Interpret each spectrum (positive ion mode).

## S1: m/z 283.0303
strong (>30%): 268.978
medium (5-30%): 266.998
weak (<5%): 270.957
Reads as inorganic or metal-containing ion. Retention time: 0.0 min.

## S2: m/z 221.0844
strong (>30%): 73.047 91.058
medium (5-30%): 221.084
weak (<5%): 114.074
Reads as metal adduct ion. Retention time: 0.0 min.

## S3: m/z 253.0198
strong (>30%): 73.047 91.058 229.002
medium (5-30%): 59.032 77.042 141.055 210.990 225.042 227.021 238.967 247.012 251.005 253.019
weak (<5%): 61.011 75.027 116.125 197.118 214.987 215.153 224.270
Reads as iron adduct ion (FeC7H17O4S+). Retention time: 0.1 min.

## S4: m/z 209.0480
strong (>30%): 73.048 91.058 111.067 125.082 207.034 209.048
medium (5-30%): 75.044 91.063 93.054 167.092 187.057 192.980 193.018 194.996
Reads as metal adduct ion. Retention time: 0.1 min.

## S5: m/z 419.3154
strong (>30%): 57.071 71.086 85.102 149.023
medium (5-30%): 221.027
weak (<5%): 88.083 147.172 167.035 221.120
Ion C26H43O4+, likely [M+H]+ of C26H42O4; structure open. Retention time: 0.1 min.
Structure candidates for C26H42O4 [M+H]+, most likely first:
- Diisononyl phthalate, CC(C)CCCCCCOC(=O)c1ccccc1C(=O)OCCCCCCC(C)C, p=0.30
- Bis(3,5,5-trimethylhexyl) phthalate, CC(CCOC(=O)c1ccccc1C(=O)OCCC(C)CC(C)(C)C)CC(C)(C)C, p=0.05
- bis(2,4-dimethylheptyl) benzene-1,2-dicarboxylate, CCCC(C)CC(C)COC(=O)c1ccccc1C(=O)OCC(C)CC(C)CCC, p=0.03
- not listed, p=0.62
Annotated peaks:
- m/z 57.071 C4H9+
- m/z 71.086 C5H11+
- m/z 85.102 C6H13+
- m/z 149.023 C8H5O3+
- m/z 167.035 C8H7O4+

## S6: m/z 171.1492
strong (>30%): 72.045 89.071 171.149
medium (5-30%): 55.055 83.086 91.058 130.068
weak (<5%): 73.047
Ion C9H19N2O+, likely [M+H]+ of C9H18N2O; structure open. Retention time: 0.1 min.
Structure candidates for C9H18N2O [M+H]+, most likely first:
- 3-Cyclohexyl-1,1-dimethylurea, CN(C)C(=O)NC1CCCCC1, p=0.14
- not listed, p=0.86
Annotated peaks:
- m/z 55.055 C4H7+ (loss of C5H12N2O)
- m/z 72.045 C3H6NO+ (loss of C6H13N)
- m/z 83.086 C6H11+ (loss of C3H8N2O)
- m/z 89.071 C3H9N2O+ (loss of C6H10)
- m/z 171.149 precursor

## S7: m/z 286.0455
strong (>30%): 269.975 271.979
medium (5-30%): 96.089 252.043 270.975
Reads as inorganic or metal-containing ion. A better scan would help confirm this. Retention time: 0.1 min.

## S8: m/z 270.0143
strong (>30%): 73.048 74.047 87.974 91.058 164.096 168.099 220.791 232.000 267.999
Reads as siloxane background ion. A better scan would help confirm this. Retention time: 0.1 min.

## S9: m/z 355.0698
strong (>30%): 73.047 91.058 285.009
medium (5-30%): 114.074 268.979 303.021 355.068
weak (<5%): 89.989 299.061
Reads as siloxane background ion. Retention time: 0.1 min.

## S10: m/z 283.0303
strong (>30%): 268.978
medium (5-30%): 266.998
Reads as inorganic or metal-containing ion. Retention time: 0.1 min.

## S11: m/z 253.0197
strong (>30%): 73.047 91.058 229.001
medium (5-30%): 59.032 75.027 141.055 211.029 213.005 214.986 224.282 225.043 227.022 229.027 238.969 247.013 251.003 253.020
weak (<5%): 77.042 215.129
Reads as iron adduct ion (FeC7H17O4S+). Retention time: 0.1 min.

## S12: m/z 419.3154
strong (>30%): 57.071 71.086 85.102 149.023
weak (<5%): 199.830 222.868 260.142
Ion C26H43O4+, likely [M+H]+ of C26H42O4; structure open. Retention time: 0.2 min.
Structure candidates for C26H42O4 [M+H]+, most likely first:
- Diisononyl phthalate, CC(C)CCCCCCOC(=O)c1ccccc1C(=O)OCCCCCCC(C)C, p=0.30
- Bis(3,5,5-trimethylhexyl) phthalate, CC(CCOC(=O)c1ccccc1C(=O)OCCC(C)CC(C)(C)C)CC(C)(C)C, p=0.05
- bis(2,4-dimethylheptyl) benzene-1,2-dicarboxylate, CCCC(C)CC(C)COC(=O)c1ccccc1C(=O)OCC(C)CC(C)CCC, p=0.03
- not listed, p=0.62
Annotated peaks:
- m/z 57.071 C4H9+
- m/z 71.086 C5H11+
- m/z 85.102 C6H13+
- m/z 149.023 C8H5O3+

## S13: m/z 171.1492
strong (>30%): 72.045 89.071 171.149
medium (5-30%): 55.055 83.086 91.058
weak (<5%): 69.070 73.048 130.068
Ion C9H19N2O+, likely [M+H]+ of C9H18N2O; structure open. Retention time: 0.2 min.
Structure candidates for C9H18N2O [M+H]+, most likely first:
- 3-Cyclohexyl-1,1-dimethylurea, CN(C)C(=O)NC1CCCCC1, p=0.14
- not listed, p=0.86
Annotated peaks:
- m/z 55.055 C4H7+ (loss of C5H12N2O)
- m/z 72.045 C3H6NO+ (loss of C6H13N)
- m/z 83.086 C6H11+ (loss of C3H8N2O)
- m/z 89.071 C3H9N2O+ (loss of C6H10)
- m/z 171.149 precursor

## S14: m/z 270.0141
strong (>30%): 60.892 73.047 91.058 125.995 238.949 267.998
Reads as siloxane background ion. A better scan would help confirm this. Retention time: 0.2 min.

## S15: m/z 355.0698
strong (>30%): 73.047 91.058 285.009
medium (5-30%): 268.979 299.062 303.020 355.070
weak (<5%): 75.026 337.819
Reads as siloxane background ion. Retention time: 0.2 min.

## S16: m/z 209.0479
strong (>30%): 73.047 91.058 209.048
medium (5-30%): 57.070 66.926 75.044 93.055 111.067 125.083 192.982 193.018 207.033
Reads as metal adduct ion. Retention time: 0.2 min.

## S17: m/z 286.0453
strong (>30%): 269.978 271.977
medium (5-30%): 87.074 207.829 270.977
Reads as inorganic or metal-containing ion. A better scan would help confirm this. Retention time: 0.3 min.

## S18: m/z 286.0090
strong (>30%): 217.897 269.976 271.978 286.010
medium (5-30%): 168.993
Reads as inorganic or metal-containing ion. Retention time: 0.3 min.

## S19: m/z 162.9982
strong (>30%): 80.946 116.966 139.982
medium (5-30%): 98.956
Reads as inorganic or metal-containing ion. Retention time: 0.3 min.

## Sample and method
Source given for the study: environmental samples
Mass spectrometer: Q Exactive HF
Preparation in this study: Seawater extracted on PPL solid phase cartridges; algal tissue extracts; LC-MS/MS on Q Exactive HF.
Setting: kelp forest site 1
Material: seawater dissolved organic matter
Water position: Benthos
Extract: PPL solid phase extraction
Title: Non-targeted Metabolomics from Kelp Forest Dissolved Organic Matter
